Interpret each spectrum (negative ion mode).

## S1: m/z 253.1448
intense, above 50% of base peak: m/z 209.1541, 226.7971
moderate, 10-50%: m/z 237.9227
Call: Neutral losses: CO2 to 209.1541. C14H21O4-; most likely C14H22O4 as [M-H]-. No structure assigned. Estimated probability 0.78. The spectrum may be mixed. It comes off at 4.6 min. CE 77.
Candidates for C14H22O4 [M-H]-, with the chance of each: C=C1C(=O)OC(CCCCCCCC)C1C(=O)O, p=0.36 | 4-methyl-2-octyl-5-oxo-2H-furan-3-carboxylic acid, CCCCCCCCC1OC(=O)C(C)=C1C(=O)O, p=0.04 | other, p=0.60

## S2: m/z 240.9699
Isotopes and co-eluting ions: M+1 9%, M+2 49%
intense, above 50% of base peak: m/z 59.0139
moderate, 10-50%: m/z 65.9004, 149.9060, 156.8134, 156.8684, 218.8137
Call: Reads as inorganic or metal-containing ion. Estimated probability 0.65. It comes off at 5.4 min. CE 77.

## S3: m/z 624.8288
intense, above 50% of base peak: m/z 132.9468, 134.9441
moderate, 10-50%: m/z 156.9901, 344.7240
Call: Reads as inorganic or metal-containing ion. Estimated probability 0.65. It comes off at 8.1 min. CE 77.

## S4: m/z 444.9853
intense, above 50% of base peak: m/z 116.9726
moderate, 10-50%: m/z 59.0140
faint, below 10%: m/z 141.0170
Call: Reads as inorganic or metal-containing ion. A better scan would help confirm this. Estimated probability 0.78. It comes off at 9.0 min. CE 77.

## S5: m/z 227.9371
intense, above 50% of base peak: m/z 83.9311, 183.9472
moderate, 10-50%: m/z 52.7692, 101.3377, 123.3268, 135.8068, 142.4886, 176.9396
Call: Reads as inorganic or metal-containing ion. A better scan would help confirm this. Estimated probability 0.78. It comes off at 12.1 min. CE 77.

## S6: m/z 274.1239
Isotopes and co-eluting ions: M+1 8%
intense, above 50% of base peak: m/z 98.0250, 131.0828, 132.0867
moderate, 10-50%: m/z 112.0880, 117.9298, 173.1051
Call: C10H17N4O5-; most likely C10H18N4O5 as [M-H]-. No structure assigned. Likely class: Carboxylic acids and derivatives. The selected precursor is its M+1 isotope peak. Estimated probability 0.92. It comes off at 12.4 min. CE 77.

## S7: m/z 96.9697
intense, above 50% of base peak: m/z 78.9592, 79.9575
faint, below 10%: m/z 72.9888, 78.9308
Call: Reads as inorganic or metal-containing ion. Estimated probability 0.65. The spectrum may be mixed. It comes off at 13.6 min. CE 77.

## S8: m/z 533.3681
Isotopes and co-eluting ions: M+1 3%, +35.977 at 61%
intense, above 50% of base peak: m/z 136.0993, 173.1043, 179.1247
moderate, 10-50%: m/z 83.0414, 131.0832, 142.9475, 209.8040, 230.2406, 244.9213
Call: Formula: undetermined. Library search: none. It comes off at 14.3 min. CE 77.

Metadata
Sample origin: Escherichia coli
Mass spectrometer: Thermo Orbitrap Exploris 240
Material: bacterial cell pellet
Strain: clinical isolate
Time: 2 h
Dose: 4x MIC
Project: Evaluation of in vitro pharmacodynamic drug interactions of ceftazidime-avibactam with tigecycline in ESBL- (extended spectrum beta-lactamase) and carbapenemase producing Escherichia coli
